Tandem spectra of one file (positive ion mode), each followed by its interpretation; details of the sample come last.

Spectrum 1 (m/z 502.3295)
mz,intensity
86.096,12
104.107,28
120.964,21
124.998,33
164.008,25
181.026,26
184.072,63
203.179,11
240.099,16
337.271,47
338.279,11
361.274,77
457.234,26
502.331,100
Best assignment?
Tentatively the lipid LPC O-18:4 (C26H48NO6P, [M+H]+). It comes off at 6.7 min.

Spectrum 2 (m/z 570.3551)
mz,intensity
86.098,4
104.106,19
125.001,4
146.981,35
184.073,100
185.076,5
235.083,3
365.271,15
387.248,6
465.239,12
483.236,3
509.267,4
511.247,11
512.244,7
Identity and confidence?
C30H53NO7P+; most likely C30H52NO7P as [M+H]+. No structure assigned. Class: Glycerophospholipids. This scan alone may not settle the call. It comes off at 7.0 min.

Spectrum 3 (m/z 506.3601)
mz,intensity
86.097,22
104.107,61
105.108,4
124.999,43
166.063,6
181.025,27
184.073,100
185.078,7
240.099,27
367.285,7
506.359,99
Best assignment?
Tentatively the lipid LPC O-18:2 (C26H52NO6P, [M+H]+). It comes off at 7.4 min.

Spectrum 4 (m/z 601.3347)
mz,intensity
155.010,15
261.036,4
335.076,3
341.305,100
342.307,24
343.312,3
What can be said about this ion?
Likely the lipid LPI 18:0 (C27H53O12P, [M+H]+). It comes off at 7.4 min.

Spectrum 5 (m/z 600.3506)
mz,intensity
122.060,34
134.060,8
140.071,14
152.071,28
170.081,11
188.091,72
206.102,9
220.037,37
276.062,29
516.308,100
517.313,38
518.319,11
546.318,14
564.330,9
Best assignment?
Precursor loses 3 H2O to 546.318. Fragments with one fitting formula: 152.071 C8H10NO2+, 140.071 C7H10NO2+. It comes off at 7.0 min.

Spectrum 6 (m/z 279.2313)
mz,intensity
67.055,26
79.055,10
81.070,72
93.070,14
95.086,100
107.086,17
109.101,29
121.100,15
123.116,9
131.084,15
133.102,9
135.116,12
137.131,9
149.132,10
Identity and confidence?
Likely the lipid FA 18:3 (C18H30O2, [M+H]+). It comes off at 7.1 min.

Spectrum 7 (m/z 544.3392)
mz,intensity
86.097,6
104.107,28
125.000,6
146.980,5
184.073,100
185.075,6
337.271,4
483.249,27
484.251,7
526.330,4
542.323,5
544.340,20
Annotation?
Likely the lipid LPC 20:4 (C28H50NO7P, [M+H]+). It comes off at 6.8 min.

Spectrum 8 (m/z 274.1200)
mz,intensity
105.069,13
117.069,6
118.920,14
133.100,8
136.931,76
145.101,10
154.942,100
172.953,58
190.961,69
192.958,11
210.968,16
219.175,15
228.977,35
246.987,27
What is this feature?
Fragments with one fitting formula: 145.101 C11H13+, 133.100 C10H13+, 105.069 C8H9+. It comes off at 6.9 min.

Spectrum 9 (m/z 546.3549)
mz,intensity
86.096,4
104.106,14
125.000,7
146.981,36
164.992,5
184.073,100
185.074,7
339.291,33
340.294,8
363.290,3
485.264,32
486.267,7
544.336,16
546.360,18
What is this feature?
C28H53NO7P+; most likely C28H52NO7P as [M+H]+. No structure assigned. It comes off at 7.1 min.

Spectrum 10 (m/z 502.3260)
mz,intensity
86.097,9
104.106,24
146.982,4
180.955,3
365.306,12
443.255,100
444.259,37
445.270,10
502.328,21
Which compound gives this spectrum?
Ion formula C24H50NNaO6P+; adduct and structure open. It comes off at 7.2 min.

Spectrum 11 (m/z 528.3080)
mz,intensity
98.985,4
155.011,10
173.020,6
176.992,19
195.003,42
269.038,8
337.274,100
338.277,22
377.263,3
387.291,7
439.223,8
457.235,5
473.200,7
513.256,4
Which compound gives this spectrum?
Best ion formula, uncertain: C27H47NO7P+. Class: Glycerophospholipids. This scan alone may not settle the call. It comes off at 6.9 min.

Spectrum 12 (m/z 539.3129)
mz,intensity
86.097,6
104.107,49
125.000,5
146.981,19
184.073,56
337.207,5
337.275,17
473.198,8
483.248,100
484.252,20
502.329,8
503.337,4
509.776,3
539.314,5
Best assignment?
Precursor loses C4H8 to 483.248. Fragments with one fitting formula: 104.107 C5H14NO+. It comes off at 6.8 min.

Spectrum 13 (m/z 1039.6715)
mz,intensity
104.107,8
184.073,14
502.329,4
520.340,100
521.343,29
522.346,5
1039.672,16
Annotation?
Best ion formula, uncertain: C52H101N2O14P2+. Some main peaks are unassigned, so the spectrum may be mixed. It comes off at 6.8 min.

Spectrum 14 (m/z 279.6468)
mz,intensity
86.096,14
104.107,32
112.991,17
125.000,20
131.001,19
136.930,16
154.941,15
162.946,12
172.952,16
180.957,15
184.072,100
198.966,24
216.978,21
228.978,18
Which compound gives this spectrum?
No annotation. It comes off at 6.8 min.

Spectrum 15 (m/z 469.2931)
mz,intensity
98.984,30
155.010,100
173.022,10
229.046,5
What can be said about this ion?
Tentatively the lipid LPG O-16:1 (C22H45O8P, [M+H]+). It comes off at 7.3 min.

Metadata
Source given for the study: food metagenome
Instrument: maXis
Setting: solid material, frozen
Material: Horse
Method: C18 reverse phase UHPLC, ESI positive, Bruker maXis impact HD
Extract: ethanol-water (19:1)
Title: GFOP - Food - Beverage - Data set 1
MassIVE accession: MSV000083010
